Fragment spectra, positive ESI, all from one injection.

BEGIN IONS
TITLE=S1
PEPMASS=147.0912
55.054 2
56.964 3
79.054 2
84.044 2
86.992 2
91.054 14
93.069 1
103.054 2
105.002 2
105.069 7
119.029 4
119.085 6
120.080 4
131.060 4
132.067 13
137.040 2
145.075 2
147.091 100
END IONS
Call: Tentatively Dimethylbenzimidazole, Cc1cc2nc[nH]c2cc1C (C9H10N2, [M+H]+). RT 8.4 min.
Peak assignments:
- m/z 147.091 C9H11N2+ precursor
- m/z 132.067 C8H8N2+•
- m/z 131.060 C8H7N2+ (CH4 lost)
- m/z 120.080 C8H10N+ (HCN lost)
- m/z 105.069 C8H9+ (CH2N2 lost)
- m/z 103.054 C8H7+ (CH4N2 lost)
- m/z 93.069 C7H9+ (C2H2N2 lost)
- m/z 91.054 C7H7+ (C2H4N2 lost)
- m/z 79.054 C6H7+ (C3H4N2 lost)
- m/z 55.054 C4H7+ (C5H4N2 lost)
Structure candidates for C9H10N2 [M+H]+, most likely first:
- Dimethylbenzimidazole, Cc1cc2nc[nH]c2cc1C 59%
- 5-methyl-1,5-dihydrocyclohepta[d]imidazole, CC1C=CC=c2[nH]cnc2=C1 5%
- none of these 36%

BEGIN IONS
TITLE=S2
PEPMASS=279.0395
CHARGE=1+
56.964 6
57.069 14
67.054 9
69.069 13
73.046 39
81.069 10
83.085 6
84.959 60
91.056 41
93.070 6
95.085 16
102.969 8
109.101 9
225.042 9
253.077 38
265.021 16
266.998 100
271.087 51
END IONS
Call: Low-mass fragments fit 93.070 C7H9+, 81.069 C6H9+, 69.069 C5H9+, 67.054 C5H7+, 57.069 C4H9+. RT 8.4 min.

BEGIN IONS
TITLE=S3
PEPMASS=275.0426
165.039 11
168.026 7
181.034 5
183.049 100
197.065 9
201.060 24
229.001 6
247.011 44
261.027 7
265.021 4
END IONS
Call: Mass differences fit C2H4 to 247.011. Low-mass fragments fit 165.039 C6H5N4O2+. RT 8.5 min.

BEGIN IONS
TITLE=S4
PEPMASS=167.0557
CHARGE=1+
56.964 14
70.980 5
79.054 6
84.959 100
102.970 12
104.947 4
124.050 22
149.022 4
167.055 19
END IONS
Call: Best ion formula, uncertain: C6H7N4O2+. The call may need more than this one scan. Some main peaks are unassigned, so the spectrum may be mixed. RT 8.5 min.

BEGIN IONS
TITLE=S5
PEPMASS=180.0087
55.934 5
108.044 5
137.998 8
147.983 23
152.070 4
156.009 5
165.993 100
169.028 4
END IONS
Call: Reads as calcium adduct ion (CaC7H8O3+). RT 8.5 min.

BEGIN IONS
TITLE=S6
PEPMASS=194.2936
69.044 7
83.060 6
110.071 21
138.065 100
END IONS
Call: Unassigned. RT 8.4 min.

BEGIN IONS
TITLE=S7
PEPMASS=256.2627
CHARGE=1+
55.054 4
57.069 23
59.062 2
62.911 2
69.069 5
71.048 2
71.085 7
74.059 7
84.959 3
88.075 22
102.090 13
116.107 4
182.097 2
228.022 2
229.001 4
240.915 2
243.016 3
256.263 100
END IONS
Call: Likely Palmitamide, CCCCCCCCCCCCCCCC(N)=O or a close isomer (C16H33NO, [M+H]+). Class: Fatty Acyls. RT 8.5 min.
Peak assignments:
- m/z 256.263 C16H34NO+ precursor
- m/z 116.107 C6H14NO+ (C10H20 lost)
- m/z 102.090 C5H12NO+ (C11H22 lost)
- m/z 88.075 C4H10NO+ (C12H24 lost)
- m/z 74.059 C3H8NO+ (C13H26 lost)
- m/z 71.085 C5H11+ (C11H23NO lost)
- m/z 71.048 C4H7O+ (C12H27N lost)
- m/z 69.069 C5H9+ (C11H25NO lost)
- m/z 57.069 C4H9+ (C12H25NO lost)
- m/z 55.054 C4H7+
Structure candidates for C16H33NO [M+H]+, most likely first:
- Palmitamide, CCCCCCCCCCCCCCCC(N)=O 84%
- none of these 16%

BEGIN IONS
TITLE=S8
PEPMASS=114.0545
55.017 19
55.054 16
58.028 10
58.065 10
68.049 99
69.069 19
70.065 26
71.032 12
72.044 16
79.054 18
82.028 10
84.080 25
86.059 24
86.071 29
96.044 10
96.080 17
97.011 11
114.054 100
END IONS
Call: Likely formula C5H7NO2 ([M+H]+, ion C5H8NO2+). RT 8.5 min.
Peak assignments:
- m/z 114.054 C5H8NO2+ precursor
- m/z 96.044 C5H6NO+ (H2O lost)
- m/z 86.059 C4H8NO+ (CO lost)
- m/z 82.028 C4H4NO+ (CH4O lost)
- m/z 72.044 C3H6NO+ (C2H2O lost)
- m/z 70.065 C4H8N+ (CO2 lost)
- m/z 68.049 C4H6N+ (CH2O2 lost)
- m/z 58.065 C3H8N+ (C2O2 lost)
- m/z 58.028 C2H4NO+ (C3H4O lost)
- m/z 55.054 C4H7+ (CHNO2 lost)
- m/z 55.017 C3H3O+ (C2H5NO lost)

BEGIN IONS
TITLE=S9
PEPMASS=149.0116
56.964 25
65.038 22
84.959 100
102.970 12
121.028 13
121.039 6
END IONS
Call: Mass differences fit C2H6O to 102.970. RT 8.5 min.

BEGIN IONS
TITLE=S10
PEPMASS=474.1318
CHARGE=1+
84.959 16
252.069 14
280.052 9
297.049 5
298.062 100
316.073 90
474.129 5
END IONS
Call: Formula candidates: C22H24N3O7S+ (73% of fragment height). RT 8.4 min.

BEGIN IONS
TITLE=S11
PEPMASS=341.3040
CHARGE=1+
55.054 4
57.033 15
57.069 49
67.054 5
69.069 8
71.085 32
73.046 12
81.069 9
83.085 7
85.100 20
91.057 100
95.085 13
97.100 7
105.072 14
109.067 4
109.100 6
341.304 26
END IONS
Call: Ion formula C21H41O3+; adduct and structure open. RT 8.5 min.
Peak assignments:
- m/z 341.304 C21H41O3+ precursor
- m/z 109.100 C8H13+
- m/z 97.100 C7H13+
- m/z 95.085 C7H11+
- m/z 85.100 C6H13+
- m/z 83.085 C6H11+
- m/z 81.069 C6H9+
- m/z 71.085 C5H11+
- m/z 69.069 C5H9+
- m/z 67.054 C5H7+
- m/z 57.069 C4H9+
- m/z 57.033 C3H5O+
- m/z 55.054 C4H7+

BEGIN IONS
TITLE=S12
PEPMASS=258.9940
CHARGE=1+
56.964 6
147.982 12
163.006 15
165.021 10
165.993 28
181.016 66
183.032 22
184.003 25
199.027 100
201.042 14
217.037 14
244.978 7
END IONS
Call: Reads as metal adduct ion. RT 8.5 min.

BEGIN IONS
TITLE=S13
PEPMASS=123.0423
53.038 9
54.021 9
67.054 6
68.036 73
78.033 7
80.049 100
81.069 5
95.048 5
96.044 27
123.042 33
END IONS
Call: Low-mass fragments fit 95.048 C6H7O+, 78.033 C5H4N+, 67.054 C5H7+, 53.038 C4H5+. RT 8.4 min.

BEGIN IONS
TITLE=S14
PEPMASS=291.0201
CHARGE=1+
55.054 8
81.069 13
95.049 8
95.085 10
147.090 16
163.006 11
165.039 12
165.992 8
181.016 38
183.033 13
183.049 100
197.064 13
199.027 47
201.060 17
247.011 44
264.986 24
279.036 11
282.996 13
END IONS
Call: Reads as metal adduct ion. A better scan would help confirm this. RT 8.5 min.

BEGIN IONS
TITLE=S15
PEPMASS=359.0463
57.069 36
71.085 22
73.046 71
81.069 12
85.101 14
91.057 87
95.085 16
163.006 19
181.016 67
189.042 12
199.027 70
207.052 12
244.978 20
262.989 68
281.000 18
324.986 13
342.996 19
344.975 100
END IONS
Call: Low-mass fragments fit 95.085 C7H11+, 85.101 C6H13+, 81.069 C6H9+, 71.085 C5H11+, 57.069 C4H9+. RT 8.5 min.

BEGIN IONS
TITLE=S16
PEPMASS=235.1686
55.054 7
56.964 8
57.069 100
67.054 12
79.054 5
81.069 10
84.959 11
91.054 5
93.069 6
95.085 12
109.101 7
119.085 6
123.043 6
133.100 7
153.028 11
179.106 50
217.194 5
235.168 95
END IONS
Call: Tentatively 3,5-Ditert-butyl-4-hydroxybenzaldehyde, CC(C)(C)c1cc(C=O)cc(C(C)(C)C)c1O or a related isomer (C15H22O2, [M+H]+). RT 8.5 min.
Peak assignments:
- m/z 235.168 C15H23O2+ precursor
- m/z 179.106 C11H15O2+ (C4H8 lost)
- m/z 133.100 C10H13+ (C5H10O2 lost)
- m/z 123.043 C7H7O2+ (C8H16 lost)
- m/z 119.085 C9H11+ (C6H12O2 lost)
- m/z 109.101 C8H13+ (C7H10O2 lost)
- m/z 95.085 C7H11+ (C8H12O2 lost)
- m/z 93.069 C7H9+ (C8H14O2 lost)
- m/z 91.054 C7H7+ (C8H16O2 lost)
- m/z 81.069 C6H9+ (C9H14O2 lost)
- m/z 79.054 C6H7+ (C9H16O2 lost)
- m/z 67.054 C5H7+ (C10H16O2 lost)
- m/z 57.069 C4H9+ (C11H14O2 lost)
- m/z 55.054 C4H7+ (C11H16O2 lost)
Structure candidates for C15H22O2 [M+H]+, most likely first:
- 3,5-Ditert-butyl-4-hydroxybenzaldehyde, CC(C)(C)c1cc(C=O)cc(C(C)(C)C)c1O 36%
- 3,5-Di-tert-butylsalicylaldehyde, CC(C)(C)c1cc(C=O)c(O)c(C(C)(C)C)c1 12%
- none of these 52%

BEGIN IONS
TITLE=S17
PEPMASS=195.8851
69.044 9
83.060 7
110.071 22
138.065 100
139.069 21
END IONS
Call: Unassigned. RT 8.4 min.

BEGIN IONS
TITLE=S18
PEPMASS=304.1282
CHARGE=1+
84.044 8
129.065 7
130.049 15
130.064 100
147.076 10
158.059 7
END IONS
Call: [M+H]+ of C15H17N3O4, probably indol-3-ylacetylglutamine, NC(=O)CCC(NC(=O)Cc1c[nH]c2ccccc12)C(=O)O. Class: Carboxylic acids and derivatives. RT 8.5 min.
Peak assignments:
- m/z 158.059 C10H8NO+ (*C(=O)Cc1c[nH]c2ccccc12)
- m/z 147.076 C5H11N2O3+ (*NC(CCC(N)=O)C(=O)O)
- m/z 130.064 C9H8N+ indolylmethyl (quinolinium)
- m/z 130.049 C5H8NO3+ (*C(CCC(N)=O)C(=O)O)
- m/z 129.065 C5H9N2O2+ (C10H9NO2 lost)
- m/z 84.044 C4H6NO+
Structure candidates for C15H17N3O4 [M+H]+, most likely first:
- indol-3-ylacetylglutamine, NC(=O)CCC(NC(=O)Cc1c[nH]c2ccccc12)C(=O)O 72%
- none of these 28%

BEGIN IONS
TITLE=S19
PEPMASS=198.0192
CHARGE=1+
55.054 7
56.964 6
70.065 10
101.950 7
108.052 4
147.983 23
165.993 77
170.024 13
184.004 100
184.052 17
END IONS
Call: Reads as calcium adduct ion (CaC7H10O4+). RT 8.5 min.

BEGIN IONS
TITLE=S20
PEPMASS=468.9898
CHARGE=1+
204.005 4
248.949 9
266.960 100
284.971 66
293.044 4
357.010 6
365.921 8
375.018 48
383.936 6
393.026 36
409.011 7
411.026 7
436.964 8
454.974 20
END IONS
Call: Formula candidates: C14H13O16S+ (68% of fragment height). RT 8.5 min.

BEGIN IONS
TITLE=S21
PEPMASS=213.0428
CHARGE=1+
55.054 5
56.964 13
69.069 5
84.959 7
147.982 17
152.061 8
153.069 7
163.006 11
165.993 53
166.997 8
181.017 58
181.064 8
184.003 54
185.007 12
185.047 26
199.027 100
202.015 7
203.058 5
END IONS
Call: Reads as calcium adduct ion (CaC8H13O4+). RT 8.5 min.

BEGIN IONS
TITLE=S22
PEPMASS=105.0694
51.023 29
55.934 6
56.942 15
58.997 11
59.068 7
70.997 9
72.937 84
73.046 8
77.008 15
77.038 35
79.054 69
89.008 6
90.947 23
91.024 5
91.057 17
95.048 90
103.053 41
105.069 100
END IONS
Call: Best ion formula, uncertain: C8H9+. RT 8.5 min.

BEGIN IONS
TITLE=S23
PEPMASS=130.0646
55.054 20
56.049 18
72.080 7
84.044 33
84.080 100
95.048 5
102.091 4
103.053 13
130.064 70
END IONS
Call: Best ion formula, uncertain: C9H8N+. The call may need more than this one scan. Some main peaks are unassigned, so the spectrum may be mixed. RT 8.5 min.

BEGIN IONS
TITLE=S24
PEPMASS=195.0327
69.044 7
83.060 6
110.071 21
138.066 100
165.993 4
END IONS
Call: Low-mass fragments fit 83.060 C4H7N2+, 69.044 C3H5N2+. RT 8.5 min.

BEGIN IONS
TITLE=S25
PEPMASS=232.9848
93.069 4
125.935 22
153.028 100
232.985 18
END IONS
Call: Mass differences fit SO3 to 153.028. Low-mass fragments fit 153.028 C6H5N2O3+. RT 8.5 min.

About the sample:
Source: Homo sapiens
Mass spectrometer: Orbitrap Fusion Lumos
Preparation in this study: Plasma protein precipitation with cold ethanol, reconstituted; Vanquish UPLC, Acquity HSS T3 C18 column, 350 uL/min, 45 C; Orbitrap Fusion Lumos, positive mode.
Material: plasma (NIST SRM 1950)
Extract: cold ethanol protein precipitation
Method: C18 HSS T3, positive mode
Data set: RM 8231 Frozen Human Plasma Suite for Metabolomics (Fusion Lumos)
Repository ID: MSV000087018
